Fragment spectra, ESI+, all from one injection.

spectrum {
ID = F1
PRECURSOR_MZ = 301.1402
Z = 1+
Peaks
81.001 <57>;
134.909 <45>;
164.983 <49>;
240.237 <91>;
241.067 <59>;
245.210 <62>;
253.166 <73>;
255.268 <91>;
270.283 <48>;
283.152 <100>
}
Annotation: Best ion formula, uncertain: C16H22NaO4+. A better scan would help confirm this. Some main peaks are unassigned, so the spectrum may be mixed. Elutes at 24.8 min.

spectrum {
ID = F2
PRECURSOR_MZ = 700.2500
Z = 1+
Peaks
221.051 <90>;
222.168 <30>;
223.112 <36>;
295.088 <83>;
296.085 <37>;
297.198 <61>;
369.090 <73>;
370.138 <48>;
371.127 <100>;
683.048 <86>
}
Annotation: Likely siloxane background ion. A better scan would help confirm this. Elutes at 23.1 min.

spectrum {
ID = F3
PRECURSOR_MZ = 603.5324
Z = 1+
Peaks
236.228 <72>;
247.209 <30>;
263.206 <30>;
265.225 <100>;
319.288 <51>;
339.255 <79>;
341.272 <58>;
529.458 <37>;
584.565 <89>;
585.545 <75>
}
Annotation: Ion formula C39H71O4+; adduct and structure open. A better scan would help confirm this. Some main peaks are unassigned, so the spectrum may be mixed. Elutes at 23.5 min.

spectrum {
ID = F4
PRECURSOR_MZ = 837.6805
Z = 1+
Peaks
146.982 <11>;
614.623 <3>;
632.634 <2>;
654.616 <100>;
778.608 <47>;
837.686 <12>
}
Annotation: Likely the lipid SM 42:1;O2 (C47H95N2O6P, [M+Na]+). Elutes at 24.4 min.
Fragment ions: m/z 146.982 C2H5NaO4P+; m/z 778.608 C44H86NNaO6P+ loss of C3H9N; m/z 837.686 C47H95N2NaO6P+ (precursor)

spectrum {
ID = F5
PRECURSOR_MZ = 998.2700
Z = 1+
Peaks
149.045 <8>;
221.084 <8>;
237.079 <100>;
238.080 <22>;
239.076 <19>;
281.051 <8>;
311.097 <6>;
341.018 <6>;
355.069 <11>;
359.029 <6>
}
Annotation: By mass alone: 149.045 C5H9O5+. Elutes at 23.6 min.

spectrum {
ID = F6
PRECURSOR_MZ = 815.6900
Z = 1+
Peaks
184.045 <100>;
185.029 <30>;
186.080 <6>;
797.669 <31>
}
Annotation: Best ion formula, uncertain: C47H94N2O6P+. What was isolated is the M+2 isotope of that ion. Elutes at 23.2 min.

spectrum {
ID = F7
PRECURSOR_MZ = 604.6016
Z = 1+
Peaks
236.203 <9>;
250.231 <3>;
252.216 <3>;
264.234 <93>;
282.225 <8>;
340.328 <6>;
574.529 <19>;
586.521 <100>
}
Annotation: Likely inorganic or metal-containing ion. Elutes at 24.4 min.

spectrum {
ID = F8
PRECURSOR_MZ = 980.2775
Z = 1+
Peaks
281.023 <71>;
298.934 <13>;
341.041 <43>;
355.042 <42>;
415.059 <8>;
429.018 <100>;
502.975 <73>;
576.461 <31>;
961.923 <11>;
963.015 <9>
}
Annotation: Likely formula C45H51NO22 ([M+Na]+, ion C45H51NNaO22+). A better scan would help confirm this. Elutes at 24.8 min.
Fragment ions: m/z 341.041 C19H10NaO5+; m/z 355.042 C16H12NaO8+; m/z 502.975 C11H12NaO21+

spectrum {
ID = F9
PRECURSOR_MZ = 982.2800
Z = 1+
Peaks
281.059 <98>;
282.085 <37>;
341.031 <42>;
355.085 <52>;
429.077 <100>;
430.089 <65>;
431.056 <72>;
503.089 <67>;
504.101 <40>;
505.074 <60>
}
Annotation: Best ion formula, uncertain: C43H52NO25+. Elutes at 24.5 min.
Fragment ions: m/z 355.085 C22H13NO4+•; m/z 430.089 C21H18O10+•

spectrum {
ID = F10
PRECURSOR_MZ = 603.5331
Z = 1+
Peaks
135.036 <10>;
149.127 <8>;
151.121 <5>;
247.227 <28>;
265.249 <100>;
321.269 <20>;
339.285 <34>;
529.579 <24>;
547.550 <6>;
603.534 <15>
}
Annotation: Ion formula C39H71O4+; adduct and structure open. A better scan would help confirm this. Some main peaks are unassigned, so the spectrum may be mixed. Elutes at 23.3 min.

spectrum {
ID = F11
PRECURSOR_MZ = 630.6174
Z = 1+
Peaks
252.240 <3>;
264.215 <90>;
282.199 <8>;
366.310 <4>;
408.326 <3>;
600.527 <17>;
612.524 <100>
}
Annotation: Likely inorganic or metal-containing ion. A better scan would help confirm this. Elutes at 24.4 min.

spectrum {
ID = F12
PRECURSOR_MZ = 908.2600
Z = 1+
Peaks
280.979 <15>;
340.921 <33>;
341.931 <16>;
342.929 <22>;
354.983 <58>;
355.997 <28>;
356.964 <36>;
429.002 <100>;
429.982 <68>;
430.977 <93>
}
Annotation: Likely siloxane background ion. A better scan would help confirm this. Elutes at 24.0 min.

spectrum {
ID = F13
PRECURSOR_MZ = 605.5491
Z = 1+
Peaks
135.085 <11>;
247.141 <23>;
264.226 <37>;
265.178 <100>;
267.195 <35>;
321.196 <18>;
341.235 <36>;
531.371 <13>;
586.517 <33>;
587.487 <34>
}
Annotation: Ion formula C39H73O4+; adduct and structure open. A better scan would help confirm this. Some main peaks are unassigned, so the spectrum may be mixed. Elutes at 24.2 min.

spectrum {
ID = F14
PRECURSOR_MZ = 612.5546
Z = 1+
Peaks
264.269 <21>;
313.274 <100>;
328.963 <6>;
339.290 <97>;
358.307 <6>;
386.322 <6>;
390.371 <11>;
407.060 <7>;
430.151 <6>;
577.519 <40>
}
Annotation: Best ion formula, uncertain: C37H74NO5+. A better scan would help confirm this. Elutes at 23.3 min.
Fragment ions: m/z 264.269 C18H34N+; m/z 313.274 C19H37O3+; m/z 339.290 C21H39O3+; m/z 577.519 C37H69O4+ loss of H2O + NH3

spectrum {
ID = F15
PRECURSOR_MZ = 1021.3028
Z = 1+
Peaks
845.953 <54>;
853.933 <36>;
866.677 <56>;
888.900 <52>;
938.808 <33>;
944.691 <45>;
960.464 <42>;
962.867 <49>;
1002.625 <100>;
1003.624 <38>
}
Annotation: Best ion formula, uncertain: C47H54N2NaO22+. Another ion of the same compound would help confirm this. Some main peaks are unassigned, so the spectrum may be mixed. Elutes at 24.5 min.

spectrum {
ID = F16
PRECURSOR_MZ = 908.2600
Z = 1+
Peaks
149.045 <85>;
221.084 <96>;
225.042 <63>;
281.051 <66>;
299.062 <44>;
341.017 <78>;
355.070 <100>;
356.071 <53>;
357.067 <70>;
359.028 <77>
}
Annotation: By mass alone: 149.045 C5H9O5+. Elutes at 24.1 min.

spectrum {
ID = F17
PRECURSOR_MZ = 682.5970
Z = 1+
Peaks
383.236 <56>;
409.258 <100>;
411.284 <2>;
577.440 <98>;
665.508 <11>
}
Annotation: Ion formula C41H80NO6+; adduct and structure open. A better scan would help confirm this. Some main peaks are unassigned, so the spectrum may be mixed. Elutes at 24.7 min.

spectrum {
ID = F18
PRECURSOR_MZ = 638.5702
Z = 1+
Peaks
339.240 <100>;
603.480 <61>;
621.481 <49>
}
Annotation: Best ion formula, uncertain: C39H76NO5+. A better scan would help confirm this. Some main peaks are unassigned, so the spectrum may be mixed. Elutes at 23.3 min.

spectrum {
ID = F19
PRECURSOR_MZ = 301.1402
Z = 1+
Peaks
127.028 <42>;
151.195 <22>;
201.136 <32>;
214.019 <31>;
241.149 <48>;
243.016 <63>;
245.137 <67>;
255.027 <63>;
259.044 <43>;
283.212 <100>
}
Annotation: Ion formula C16H22NaO4+; adduct and structure open. Another ion of the same compound would help confirm this. Some main peaks are unassigned, so the spectrum may be mixed. Elutes at 24.5 min.

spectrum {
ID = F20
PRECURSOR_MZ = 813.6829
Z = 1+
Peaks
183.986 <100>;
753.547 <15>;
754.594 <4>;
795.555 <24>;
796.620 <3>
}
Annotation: Best ion formula, uncertain: C47H94N2O6P+. A better scan would help confirm this. Elutes at 23.5 min.

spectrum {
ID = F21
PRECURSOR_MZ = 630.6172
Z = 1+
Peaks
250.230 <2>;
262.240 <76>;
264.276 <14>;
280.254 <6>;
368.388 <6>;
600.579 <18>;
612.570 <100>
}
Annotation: Best ion formula, uncertain: C42H80NO2+. A better scan would help confirm this. Some main peaks are unassigned, so the spectrum may be mixed. Elutes at 24.6 min.

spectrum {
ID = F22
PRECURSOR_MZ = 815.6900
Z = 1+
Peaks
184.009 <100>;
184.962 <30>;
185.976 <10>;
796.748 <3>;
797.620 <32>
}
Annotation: Best ion formula, uncertain: C47H94N2O6P+. What was isolated is the M+2 isotope of that ion. Elutes at 23.4 min.

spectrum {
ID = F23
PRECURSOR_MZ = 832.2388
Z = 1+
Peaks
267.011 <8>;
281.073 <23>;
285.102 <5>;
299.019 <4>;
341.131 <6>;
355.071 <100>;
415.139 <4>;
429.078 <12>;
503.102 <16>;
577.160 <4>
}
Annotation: Likely siloxane background ion. A better scan would help confirm this. Elutes at 23.5 min.

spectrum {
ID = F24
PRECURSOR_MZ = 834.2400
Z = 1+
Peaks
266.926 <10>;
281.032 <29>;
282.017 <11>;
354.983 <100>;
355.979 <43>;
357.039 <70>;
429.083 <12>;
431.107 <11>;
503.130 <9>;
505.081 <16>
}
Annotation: Likely siloxane background ion. A better scan would help confirm this. Elutes at 23.5 min.

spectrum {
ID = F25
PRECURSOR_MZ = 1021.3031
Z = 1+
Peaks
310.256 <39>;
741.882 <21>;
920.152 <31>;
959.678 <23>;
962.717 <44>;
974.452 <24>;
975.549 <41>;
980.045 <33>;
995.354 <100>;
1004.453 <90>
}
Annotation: Best ion formula, uncertain: C47H54N2NaO22+. Another ion of the same compound would help confirm this. Some main peaks are unassigned, so the spectrum may be mixed. Elutes at 24.6 min.

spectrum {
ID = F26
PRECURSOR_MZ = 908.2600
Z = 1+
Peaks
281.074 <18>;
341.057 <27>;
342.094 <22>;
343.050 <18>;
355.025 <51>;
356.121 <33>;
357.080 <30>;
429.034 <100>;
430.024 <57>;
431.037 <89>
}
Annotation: Likely siloxane background ion. A better scan would help confirm this. Elutes at 24.1 min.

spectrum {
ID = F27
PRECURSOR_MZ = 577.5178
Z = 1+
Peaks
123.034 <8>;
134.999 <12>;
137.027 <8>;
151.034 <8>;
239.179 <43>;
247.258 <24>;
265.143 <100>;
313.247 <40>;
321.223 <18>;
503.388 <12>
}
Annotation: Best ion formula, uncertain: C37H69O4+. Elutes at 23.3 min.

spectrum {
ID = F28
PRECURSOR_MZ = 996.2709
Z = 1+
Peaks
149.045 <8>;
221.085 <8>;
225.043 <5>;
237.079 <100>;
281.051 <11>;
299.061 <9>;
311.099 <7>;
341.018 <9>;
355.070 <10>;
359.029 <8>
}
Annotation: By mass alone: 149.045 C5H9O5+. Elutes at 23.6 min.

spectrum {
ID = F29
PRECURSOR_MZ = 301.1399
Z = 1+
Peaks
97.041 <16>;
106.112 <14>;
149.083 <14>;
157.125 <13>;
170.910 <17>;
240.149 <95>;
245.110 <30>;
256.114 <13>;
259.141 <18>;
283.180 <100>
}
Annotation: Best ion formula, uncertain: C16H22NaO4+. A better scan would help confirm this. Elutes at 24.6 min.

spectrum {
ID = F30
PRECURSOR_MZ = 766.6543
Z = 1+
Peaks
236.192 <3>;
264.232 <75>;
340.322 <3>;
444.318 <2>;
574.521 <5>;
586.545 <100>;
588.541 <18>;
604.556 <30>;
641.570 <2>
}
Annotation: Likely formula C46H89NO8 ([M+H-H2O]+, ion C46H88NO7+). A better scan would help confirm this. Elutes at 23.5 min.
Fragment ions: m/z 264.232 C17H30NO+; m/z 574.521 C37H68NO3+; m/z 586.545 C43H70+•; m/z 604.556 C43H72O+•

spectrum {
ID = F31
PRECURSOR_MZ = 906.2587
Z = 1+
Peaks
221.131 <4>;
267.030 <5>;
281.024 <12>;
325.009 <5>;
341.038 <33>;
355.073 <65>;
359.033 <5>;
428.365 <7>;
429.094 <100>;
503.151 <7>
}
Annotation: Likely siloxane background ion. A better scan would help confirm this. Elutes at 24.1 min.

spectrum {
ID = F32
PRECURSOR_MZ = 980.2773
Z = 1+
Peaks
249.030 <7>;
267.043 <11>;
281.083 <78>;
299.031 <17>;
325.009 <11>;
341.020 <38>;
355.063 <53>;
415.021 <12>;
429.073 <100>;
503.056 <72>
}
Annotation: Likely formula C45H51NO22 ([M+Na]+, ion C45H51NNaO22+). A better scan would help confirm this. Elutes at 24.6 min.
Fragment ions: m/z 355.063 C13H16NaO10+

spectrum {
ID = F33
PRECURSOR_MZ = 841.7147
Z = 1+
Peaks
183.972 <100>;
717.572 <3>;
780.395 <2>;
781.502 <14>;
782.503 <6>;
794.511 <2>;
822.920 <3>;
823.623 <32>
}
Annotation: Best ion formula, uncertain: C49H98N2O6P+. A better scan would help confirm this. Some main peaks are unassigned, so the spectrum may be mixed. Elutes at 24.1 min.

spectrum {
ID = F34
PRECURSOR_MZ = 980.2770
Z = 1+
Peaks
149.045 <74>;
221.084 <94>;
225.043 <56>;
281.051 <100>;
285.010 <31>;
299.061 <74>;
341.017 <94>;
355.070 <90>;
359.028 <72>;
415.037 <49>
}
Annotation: By mass alone: 149.045 C5H9O5+. Elutes at 24.5 min.

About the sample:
MS platform: LTQ Velos ETD
Study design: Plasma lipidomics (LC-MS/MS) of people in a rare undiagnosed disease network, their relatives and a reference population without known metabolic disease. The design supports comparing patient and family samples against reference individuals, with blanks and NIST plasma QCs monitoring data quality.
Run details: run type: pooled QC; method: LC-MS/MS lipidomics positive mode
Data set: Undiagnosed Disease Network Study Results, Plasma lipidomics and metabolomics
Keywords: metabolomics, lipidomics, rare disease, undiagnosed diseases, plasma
